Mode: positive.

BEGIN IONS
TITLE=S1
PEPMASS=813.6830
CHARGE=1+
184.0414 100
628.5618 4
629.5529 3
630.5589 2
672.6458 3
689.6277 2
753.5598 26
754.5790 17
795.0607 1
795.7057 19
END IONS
Ion formula probably C47H94N2O6P+. A better scan would help confirm this. Eluted at 23.0 min.

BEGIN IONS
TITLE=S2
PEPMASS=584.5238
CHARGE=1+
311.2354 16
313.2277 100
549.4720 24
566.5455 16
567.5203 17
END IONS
Ion formula probably C35H70NO5+. Eluted at 22.2 min.

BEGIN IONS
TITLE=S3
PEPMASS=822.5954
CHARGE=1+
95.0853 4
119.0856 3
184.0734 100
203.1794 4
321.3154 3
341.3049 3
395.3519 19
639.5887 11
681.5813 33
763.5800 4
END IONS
Ion formula probably C47H85NO8P+. Confidence 0.80. Eluted at 22.5 min.
Fragment ions: 95.0853: C7H11+ | 184.0734: C5H15NO4P+ | 395.3519: C25H47O3+ | 681.5813: C45H77O4+

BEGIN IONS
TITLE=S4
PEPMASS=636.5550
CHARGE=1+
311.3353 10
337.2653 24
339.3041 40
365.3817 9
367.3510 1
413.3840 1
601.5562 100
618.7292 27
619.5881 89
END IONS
Ion formula probably C39H74NO5+. A better scan would help confirm this. Much of the strong signal is not assigned to this ion. Eluted at 22.5 min.

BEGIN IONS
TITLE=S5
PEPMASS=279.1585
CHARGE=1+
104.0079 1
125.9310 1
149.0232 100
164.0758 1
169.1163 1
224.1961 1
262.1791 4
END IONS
Ion C16H23O4+, likely [M+H]+ of C16H22O4; structure open. Confidence 0.89. Eluted at 22.9 min.
Fragment ions: 149.0232: C8H5O3+
Structure candidates for C16H22O4 [M+H]+, most likely first: Diisobutyl phthalate, CC(C)COC(=O)c1ccccc1C(=O)OCC(C)C: 29% | Dibutyl phthalate, CCCCOC(=O)c1ccccc1C(=O)OCCCC: 8% | Octyl hydrogen phthalate, CCCCCCCCOC(=O)c1ccccc1C(=O)O: 6% | other: 57%

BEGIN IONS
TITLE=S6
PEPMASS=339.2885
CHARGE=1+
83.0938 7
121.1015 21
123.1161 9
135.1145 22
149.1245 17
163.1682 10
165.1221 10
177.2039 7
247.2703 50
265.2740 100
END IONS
The ion is C21H39O3+. A better scan would help confirm this. Eluted at 23.3 min.

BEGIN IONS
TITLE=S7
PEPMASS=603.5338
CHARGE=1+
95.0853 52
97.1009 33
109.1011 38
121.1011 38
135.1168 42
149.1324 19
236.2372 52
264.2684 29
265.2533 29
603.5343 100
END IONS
Ion C39H71O4+, likely [M+H-H2O]+ of C39H72O5; structure open. Confidence 0.87. Eluted at 23.4 min.
Fragment ions: 95.0853: C7H11+ | 97.1009: C7H13+ | 109.1011: C8H13+ | 121.1011: C9H13+ | 135.1168: C10H15+ | 149.1324: C11H17+ | 265.2533: C18H33O+ | 603.5343: C39H71O4+ (precursor)

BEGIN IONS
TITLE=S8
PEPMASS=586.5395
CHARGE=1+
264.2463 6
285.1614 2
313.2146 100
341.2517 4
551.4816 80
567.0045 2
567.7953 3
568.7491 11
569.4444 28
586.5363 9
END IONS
Ion formula probably C35H72NO5+. Much of the strong signal is not assigned to this ion. Eluted at 23.1 min.

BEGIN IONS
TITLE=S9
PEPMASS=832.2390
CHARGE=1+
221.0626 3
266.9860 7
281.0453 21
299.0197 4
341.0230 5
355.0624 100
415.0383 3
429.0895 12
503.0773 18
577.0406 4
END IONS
Likely siloxane background ion. A better scan would help confirm this. Confidence 0.93. Eluted at 23.5 min.

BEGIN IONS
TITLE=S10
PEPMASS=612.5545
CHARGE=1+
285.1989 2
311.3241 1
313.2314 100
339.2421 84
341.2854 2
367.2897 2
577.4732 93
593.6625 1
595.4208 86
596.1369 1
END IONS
Ion formula probably C37H74NO5+. Much of the strong signal is not assigned to this ion. Eluted at 23.2 min.

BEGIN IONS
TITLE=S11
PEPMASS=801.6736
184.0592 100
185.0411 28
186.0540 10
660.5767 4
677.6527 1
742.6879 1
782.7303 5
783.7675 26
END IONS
Ion formula probably C46H92N2O6P+. The selected precursor is its M+2 isotope peak. Eluted at 22.6 min.

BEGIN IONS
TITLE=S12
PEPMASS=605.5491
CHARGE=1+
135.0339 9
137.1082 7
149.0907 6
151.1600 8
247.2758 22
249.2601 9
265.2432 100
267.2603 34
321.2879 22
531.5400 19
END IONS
The ion is C39H73O4+. A better scan would help confirm this. Eluted at 22.2 min.

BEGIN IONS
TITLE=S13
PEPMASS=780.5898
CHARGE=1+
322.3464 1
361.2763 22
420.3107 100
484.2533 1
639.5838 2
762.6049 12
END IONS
The ion is C45H83NO7P+. A better scan would help confirm this. Confidence 0.96. Eluted at 23.0 min.
Fragment ions: 361.2763: C26H35N+• | 420.3107: C25H42NO4+

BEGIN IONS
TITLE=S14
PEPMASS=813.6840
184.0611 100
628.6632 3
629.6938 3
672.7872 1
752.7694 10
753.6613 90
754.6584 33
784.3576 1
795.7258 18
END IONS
Ion formula probably C47H94N2O6P+. Confidence 0.70. Eluted at 23.5 min.
Fragment ions: 753.6613: C45H90N2O4P+ (C2H4O2 lost)

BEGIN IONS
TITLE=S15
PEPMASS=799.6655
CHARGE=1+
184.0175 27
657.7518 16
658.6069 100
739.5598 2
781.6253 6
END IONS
Tentatively the lipid SM 41:2;O2 (C46H91N2O6P, [M+H]+). A better scan would help confirm this. Confidence 0.63. Eluted at 22.9 min.

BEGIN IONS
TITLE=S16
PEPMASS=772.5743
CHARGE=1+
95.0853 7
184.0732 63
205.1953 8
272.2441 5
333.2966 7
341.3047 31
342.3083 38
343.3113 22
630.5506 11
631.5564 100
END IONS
Ion formula probably C43H81NO8P+. The selected precursor is its M+2 isotope peak. Confidence 0.87. Eluted at 22.1 min.

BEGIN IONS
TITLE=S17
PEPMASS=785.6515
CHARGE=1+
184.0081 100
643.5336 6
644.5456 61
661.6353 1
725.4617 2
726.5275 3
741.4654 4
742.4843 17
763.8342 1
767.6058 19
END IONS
Tentatively the lipid SM 40:2;O2 (C45H89N2O6P, [M+H]+). A better scan would help confirm this. Confidence 0.64. Eluted at 22.3 min.

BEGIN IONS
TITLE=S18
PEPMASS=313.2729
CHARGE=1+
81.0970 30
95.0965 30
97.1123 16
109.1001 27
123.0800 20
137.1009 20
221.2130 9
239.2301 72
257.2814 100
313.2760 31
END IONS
Ion formula probably C19H37O3+. A better scan would help confirm this. Eluted at 23.2 min.

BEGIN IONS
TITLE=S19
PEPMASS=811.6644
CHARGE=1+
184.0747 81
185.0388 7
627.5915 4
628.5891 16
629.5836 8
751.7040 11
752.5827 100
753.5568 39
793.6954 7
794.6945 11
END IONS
Ion formula probably C45H93N2NaO6P+. Eluted at 22.1 min.

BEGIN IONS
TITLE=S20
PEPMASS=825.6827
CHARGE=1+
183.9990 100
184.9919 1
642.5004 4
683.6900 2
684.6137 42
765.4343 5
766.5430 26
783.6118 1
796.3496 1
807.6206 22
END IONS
Ion formula probably C48H94N2O6P+. A better scan would help confirm this. Eluted at 22.7 min.

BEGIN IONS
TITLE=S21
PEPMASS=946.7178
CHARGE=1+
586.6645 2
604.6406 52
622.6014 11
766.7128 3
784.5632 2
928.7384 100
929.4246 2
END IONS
The ion is C52H100NO13+. A better scan would help confirm this. Much of the strong signal is not assigned to this ion. Eluted at 23.0 min.

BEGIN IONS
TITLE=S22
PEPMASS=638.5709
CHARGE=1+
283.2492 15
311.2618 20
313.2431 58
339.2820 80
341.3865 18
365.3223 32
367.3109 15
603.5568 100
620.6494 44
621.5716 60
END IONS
Ion formula probably C39H76NO5+. Eluted at 23.4 min.

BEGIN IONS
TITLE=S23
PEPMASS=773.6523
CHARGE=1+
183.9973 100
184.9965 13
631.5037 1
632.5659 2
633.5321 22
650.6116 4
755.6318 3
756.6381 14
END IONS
The ion is C44H90N2O6P+. A better scan would help confirm this. Much of the strong signal is not assigned to this ion. Eluted at 22.6 min.

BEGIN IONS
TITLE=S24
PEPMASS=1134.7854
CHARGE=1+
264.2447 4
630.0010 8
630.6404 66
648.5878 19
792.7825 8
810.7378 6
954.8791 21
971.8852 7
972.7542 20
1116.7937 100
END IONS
Ion formula probably C60H112NO18+. A better scan would help confirm this. Eluted at 22.6 min.

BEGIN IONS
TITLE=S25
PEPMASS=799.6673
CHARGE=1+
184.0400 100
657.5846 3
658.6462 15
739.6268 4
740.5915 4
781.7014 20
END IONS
Ion formula probably C46H92N2O6P+. Confidence 0.51. Eluted at 22.5 min.
Fragment ions: 184.0400: C11H6NO2+

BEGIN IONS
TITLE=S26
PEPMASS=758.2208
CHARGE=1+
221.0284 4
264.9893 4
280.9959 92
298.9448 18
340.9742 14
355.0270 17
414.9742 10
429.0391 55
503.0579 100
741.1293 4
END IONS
Likely siloxane background ion. A better scan would help confirm this. Confidence 0.93. Eluted at 22.7 min.

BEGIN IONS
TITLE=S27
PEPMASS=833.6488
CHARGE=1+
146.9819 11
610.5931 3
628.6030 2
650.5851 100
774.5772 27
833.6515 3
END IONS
Likely the lipid SM 42:3;O2 (C47H91N2O6P, [M+Na]+). Confidence 0.82. Eluted at 22.2 min.
Fragment ions: 146.9819: C2H5NaO4P+ | 774.5772: C44H82NNaO6P+ (C3H9N lost) | 833.6515: C47H91N2NaO6P+ (precursor)

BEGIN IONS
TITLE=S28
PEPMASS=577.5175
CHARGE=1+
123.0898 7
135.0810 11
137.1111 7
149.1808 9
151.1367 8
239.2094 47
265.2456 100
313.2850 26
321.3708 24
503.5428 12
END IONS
The ion is C37H69O4+. A better scan would help confirm this. Eluted at 23.2 min.

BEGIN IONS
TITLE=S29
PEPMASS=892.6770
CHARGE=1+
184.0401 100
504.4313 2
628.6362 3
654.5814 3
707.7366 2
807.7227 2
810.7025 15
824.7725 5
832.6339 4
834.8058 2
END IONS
Lipid PC 44:5 (C52H94NO8P, [M+H]+); chains and positions are not fixed. A better scan would help confirm this. Confidence 0.93. Eluted at 22.8 min.
Fragment ions: 184.0401: C11H6NO2+

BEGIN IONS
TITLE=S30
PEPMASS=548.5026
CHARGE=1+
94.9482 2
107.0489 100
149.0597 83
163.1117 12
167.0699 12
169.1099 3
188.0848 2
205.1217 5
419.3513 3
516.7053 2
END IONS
[M+NH4]+ of C35H62O3; probably Irganox 1076, CCCCCCCCCCCCCCCCCCOC(=O)CCc1cc(C(C)(C)C)c(O)c(C(C)(C)C)c1 or a near isomer. Class: Fatty Acyls. Confidence 0.81. Eluted at 23.3 min.
Fragment ions: 107.0489: C7H7O+ | 149.0597: C9H9O2+ | 163.1117: C11H15O+ | 167.0699: C9H11O3+ | 205.1217: C13H17O2+
Structure candidates for C35H62O3 [M+NH4]+, most likely first: Irganox 1076, CCCCCCCCCCCCCCCCCCOC(=O)CCc1cc(C(C)(C)C)c(O)c(C(C)(C)C)c1: 81% | other: 19%

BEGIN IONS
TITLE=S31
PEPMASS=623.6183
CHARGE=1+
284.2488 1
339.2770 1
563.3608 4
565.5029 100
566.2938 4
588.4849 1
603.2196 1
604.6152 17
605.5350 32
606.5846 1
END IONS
Likely inorganic or metal-containing ion. A better scan would help confirm this. Confidence 0.78. Eluted at 22.8 min.

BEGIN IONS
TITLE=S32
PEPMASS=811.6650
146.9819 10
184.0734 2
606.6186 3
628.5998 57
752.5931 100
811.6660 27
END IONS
Likely the lipid SM 40:0;O2 (C45H93N2O6P, [M+Na]+). Confidence 0.77. Eluted at 23.6 min.
Fragment ions: 146.9819: C2H5NaO4P+ | 628.5998: C40H79NNaO2+ | 752.5931: C42H84NNaO6P+ (C3H9N lost) | 811.6660: C45H93N2NaO6P+ (precursor)

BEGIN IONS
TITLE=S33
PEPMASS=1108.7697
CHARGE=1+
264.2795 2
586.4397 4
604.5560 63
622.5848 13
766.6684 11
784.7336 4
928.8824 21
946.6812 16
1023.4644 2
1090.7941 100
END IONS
Ion formula probably C58H110NO18+. A better scan would help confirm this. Much of the strong signal is not assigned to this ion. Eluted at 22.7 min.

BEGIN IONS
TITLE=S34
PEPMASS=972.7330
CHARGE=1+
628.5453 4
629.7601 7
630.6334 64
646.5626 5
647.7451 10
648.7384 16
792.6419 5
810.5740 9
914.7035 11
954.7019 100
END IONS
Tentatively the lipid Hex2Cer 42:2;O2 (C54H101NO13, [M+H]+). Confidence 0.63. Eluted at 22.9 min.
Fragment ions: 646.5626: C37H76NO7+ | 648.7384: C45H94N+ | 914.7035: C52H98O12+• | 954.7019: C54H98O13+•

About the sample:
Organism: Homo sapiens
MS platform: LTQ Orbitrap Velos
Run details: material: cultured cells (lipid extract); time: 24 h post infection; method: positive ion mode lipidomics, LC-MS/MS; treatment: mock infection; strain: Huh7 cell line
Dataset: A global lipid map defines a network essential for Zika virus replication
